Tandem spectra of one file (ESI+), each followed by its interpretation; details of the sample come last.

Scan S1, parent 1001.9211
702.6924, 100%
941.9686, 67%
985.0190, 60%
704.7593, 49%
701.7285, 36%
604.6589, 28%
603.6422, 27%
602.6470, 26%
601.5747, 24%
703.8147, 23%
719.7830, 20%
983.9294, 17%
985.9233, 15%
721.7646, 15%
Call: Tentative composition C63H121N2O6+. Another ion of the same compound would help confirm this. Eluted at 30.0 min.

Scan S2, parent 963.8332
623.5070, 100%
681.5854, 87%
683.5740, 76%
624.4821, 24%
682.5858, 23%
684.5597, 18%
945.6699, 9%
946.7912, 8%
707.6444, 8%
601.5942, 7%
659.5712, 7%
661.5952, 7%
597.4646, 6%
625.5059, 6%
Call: Ion formula C61H112NaO6+; adduct and structure open. This scan alone may not settle the call. Eluted at 29.4 min.

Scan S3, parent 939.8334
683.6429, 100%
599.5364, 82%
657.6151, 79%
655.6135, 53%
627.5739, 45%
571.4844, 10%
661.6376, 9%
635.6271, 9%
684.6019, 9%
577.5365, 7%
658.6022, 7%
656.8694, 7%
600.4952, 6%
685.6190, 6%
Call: Tentative composition C61H111O6+. This scan alone may not settle the call. Eluted at 30.0 min.

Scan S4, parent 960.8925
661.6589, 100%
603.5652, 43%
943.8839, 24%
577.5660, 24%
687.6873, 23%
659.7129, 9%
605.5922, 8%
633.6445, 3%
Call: Tentative composition C61H118NO6+. This scan alone may not settle the call. Eluted at 29.9 min.

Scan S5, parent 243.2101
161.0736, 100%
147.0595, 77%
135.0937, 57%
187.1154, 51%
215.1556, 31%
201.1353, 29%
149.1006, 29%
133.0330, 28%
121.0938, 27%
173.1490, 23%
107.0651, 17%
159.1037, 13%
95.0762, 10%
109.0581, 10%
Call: Ion formula C18H27+; adduct and structure open. This scan alone may not settle the call. Much of the strong signal is not assigned to this ion. Eluted at 29.2 min.

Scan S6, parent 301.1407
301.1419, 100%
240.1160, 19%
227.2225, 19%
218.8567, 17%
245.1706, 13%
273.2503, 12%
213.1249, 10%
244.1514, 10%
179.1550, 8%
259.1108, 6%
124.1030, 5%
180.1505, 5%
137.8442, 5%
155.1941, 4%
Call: Tentative composition C16H22NaO4+. This scan alone may not settle the call. Eluted at 29.5 min.

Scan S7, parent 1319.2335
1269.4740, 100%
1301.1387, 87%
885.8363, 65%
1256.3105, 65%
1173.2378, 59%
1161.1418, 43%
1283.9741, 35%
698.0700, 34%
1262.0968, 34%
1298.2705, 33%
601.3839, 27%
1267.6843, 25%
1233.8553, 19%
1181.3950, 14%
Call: Tentative composition C90H160NO4+. Another ion of the same compound would help confirm this. Eluted at 29.3 min.

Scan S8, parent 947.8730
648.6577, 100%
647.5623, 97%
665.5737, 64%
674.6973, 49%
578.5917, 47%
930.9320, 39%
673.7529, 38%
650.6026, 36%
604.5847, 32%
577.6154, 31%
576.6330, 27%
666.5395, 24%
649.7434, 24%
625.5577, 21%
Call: Tentative composition C59H115N2O6+. This scan alone may not settle the call. Eluted at 29.3 min.

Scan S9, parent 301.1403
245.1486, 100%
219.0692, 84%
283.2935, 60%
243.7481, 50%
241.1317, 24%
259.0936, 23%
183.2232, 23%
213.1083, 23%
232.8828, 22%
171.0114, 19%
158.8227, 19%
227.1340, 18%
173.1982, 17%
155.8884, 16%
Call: Tentative composition C16H22NaO4+. This scan alone may not settle the call. Much of the strong signal is not assigned to this ion. Eluted at 29.9 min.

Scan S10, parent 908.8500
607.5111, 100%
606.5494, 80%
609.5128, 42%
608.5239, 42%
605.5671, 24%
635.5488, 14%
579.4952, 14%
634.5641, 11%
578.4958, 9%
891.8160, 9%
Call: Tentative composition C57H112NO6+. What was isolated is the M+2 isotope of that ion. Eluted at 29.3 min.

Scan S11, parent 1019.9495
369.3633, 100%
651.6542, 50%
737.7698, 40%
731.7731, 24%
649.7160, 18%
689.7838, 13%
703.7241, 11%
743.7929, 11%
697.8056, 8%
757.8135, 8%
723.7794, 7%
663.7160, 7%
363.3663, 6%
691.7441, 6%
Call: Tentative composition C72H123O2+. This scan alone may not settle the call. Much of the strong signal is not assigned to this ion. Eluted at 29.1 min.

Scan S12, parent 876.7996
577.5444, 100%
603.5557, 59% <C36H75O6+>
859.8181, 16%
579.5463, 7%
575.5753, 7% <C39H75O2+>
597.6212, 4%
621.6306, 4%
576.5900, 4%
602.6260, 4%
578.5262, 3%
Call: Tentative composition C55H106NO6+. Eluted at 30.4 min.

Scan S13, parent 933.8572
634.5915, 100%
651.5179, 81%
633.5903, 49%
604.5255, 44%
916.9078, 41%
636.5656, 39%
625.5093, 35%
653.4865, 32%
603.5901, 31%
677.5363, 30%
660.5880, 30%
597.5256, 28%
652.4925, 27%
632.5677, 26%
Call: Tentative composition C58H113N2O6+. This scan alone may not settle the call. Eluted at 29.0 min.

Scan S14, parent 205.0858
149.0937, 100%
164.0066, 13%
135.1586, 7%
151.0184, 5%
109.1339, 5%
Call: Tentative composition C12H13O3+. This scan alone may not settle the call. Much of the strong signal is not assigned to this ion. Eluted at 29.5 min.

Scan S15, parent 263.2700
132.1383, 100% <C7H18NO+ loss of C7H17NO>
104.9921, 26%
Call: Tentative composition C14H35N2O2+. This scan alone may not settle the call. Eluted at 30.4 min.

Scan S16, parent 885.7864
601.5407, 100% <C36H73O6+>
629.5757, 56%
579.5656, 12%
602.5200, 11%
607.5992, 7%
573.5305, 7%
630.5795, 6%
Call: Likely formula C55H106O6 ([M+Na]+, ion C55H106NaO6+). This scan alone may not settle the call. Eluted at 29.3 min.

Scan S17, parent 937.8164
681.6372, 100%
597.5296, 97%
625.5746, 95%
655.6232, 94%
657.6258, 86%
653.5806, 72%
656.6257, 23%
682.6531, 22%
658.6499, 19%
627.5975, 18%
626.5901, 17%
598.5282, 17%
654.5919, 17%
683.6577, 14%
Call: Ion formula C59H110NaO6+; adduct and structure open. This scan alone may not settle the call. Eluted at 29.4 min.

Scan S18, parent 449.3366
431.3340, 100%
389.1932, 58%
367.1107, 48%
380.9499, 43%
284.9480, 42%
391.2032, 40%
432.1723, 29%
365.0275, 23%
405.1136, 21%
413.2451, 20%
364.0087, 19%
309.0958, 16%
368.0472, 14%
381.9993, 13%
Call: Tentative composition C26H45N2O4+. This scan alone may not settle the call. Much of the strong signal is not assigned to this ion. Eluted at 29.6 min.

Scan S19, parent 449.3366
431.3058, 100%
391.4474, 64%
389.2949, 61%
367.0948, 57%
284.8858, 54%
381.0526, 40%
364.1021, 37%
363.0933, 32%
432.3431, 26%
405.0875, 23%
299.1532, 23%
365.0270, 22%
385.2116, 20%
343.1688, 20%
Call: Tentative composition C26H45N2O4+. This scan alone may not settle the call. Much of the strong signal is not assigned to this ion. Eluted at 30.5 min.

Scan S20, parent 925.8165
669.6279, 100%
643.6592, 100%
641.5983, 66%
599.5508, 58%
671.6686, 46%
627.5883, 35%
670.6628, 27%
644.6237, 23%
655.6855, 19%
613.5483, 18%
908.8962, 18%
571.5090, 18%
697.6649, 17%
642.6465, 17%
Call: Tentative composition C60H109O6+. This scan alone may not settle the call. Eluted at 29.7 min.

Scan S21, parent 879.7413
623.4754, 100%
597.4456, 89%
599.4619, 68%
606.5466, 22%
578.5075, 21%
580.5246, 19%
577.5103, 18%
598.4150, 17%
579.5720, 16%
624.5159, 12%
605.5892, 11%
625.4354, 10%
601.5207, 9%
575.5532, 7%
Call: Tentative composition C57H99O6+. This scan alone may not settle the call. Eluted at 29.6 min.

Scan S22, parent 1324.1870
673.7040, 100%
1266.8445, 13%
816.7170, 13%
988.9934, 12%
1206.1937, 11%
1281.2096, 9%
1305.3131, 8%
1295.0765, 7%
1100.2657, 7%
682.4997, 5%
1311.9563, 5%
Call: Tentative composition C90H156NaO4+. Another ion of the same compound would help confirm this. Much of the strong signal is not assigned to this ion. Eluted at 29.1 min.

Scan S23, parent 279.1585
149.0231, 100% <C8H5O3+ loss of C8H18O>
128.9535, 9%
Call: Likely formula C16H22O4 ([M+H]+, ion C16H23O4+). Likely class: Benzene and substituted derivatives. This scan alone may not settle the call. Eluted at 29.8 min.
Ranked candidates for C16H22O4 [M+H]+: Dibutyl phthalate, CCCCOC(=O)c1ccccc1C(=O)OCCCC 0.25; Octyl hydrogen phthalate, CCCCCCCCOC(=O)c1ccccc1C(=O)O 0.04; Diisobutyl phthalate, CC(C)COC(=O)c1ccccc1C(=O)OCC(C)C 0.04; MEHP, CCCCC(CC)COC(=O)c1ccccc1C(=O)O 0.03; not listed 0.64

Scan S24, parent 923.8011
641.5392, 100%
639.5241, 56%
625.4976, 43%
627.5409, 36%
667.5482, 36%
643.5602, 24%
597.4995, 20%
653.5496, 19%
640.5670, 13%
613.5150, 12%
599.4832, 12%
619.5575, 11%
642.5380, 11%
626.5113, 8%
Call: Tentative composition C58H108NaO6+. Another ion of the same compound would help confirm this. Eluted at 29.0 min.

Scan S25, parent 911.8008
627.5551, 100% <C38H75O6+>
629.5734, 48% <C38H77O6+>
628.5787, 21% <C42H76O3+•>
655.5881, 13% <C40H79O6+>
605.5724, 11%
599.5001, 11% <C37H68NaO4+>
630.5565, 10%
607.6229, 5%
Call: Likely formula C57H108O6 ([M+Na]+, ion C57H108NaO6+). This scan alone may not settle the call. Eluted at 29.4 min.

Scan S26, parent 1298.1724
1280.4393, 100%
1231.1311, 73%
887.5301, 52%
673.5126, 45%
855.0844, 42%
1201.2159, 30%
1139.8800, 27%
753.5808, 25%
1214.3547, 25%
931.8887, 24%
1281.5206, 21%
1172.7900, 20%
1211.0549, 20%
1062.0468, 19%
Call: Tentative composition C90H153O4+. Another ion of the same compound would help confirm this. Eluted at 29.3 min.

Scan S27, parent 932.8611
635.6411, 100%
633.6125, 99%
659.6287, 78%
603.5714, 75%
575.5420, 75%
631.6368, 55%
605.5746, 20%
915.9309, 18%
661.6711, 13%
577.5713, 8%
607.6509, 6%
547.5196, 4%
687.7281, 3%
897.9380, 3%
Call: Tentative composition C59H114NO6+. Eluted at 29.4 min.

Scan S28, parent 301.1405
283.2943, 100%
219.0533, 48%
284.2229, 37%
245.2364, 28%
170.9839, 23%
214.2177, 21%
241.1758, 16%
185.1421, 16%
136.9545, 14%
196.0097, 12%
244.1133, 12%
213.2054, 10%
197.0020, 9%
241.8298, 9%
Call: Tentative composition C16H22NaO4+. This scan alone may not settle the call. Much of the strong signal is not assigned to this ion. Eluted at 30.4 min.

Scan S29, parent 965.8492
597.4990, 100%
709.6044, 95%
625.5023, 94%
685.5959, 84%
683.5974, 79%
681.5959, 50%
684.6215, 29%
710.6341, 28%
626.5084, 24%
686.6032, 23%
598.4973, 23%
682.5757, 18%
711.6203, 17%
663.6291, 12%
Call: Tentative composition C63H113O6+. This scan alone may not settle the call. Eluted at 30.1 min.

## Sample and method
MS platform: LTQ Velos ETD
Sample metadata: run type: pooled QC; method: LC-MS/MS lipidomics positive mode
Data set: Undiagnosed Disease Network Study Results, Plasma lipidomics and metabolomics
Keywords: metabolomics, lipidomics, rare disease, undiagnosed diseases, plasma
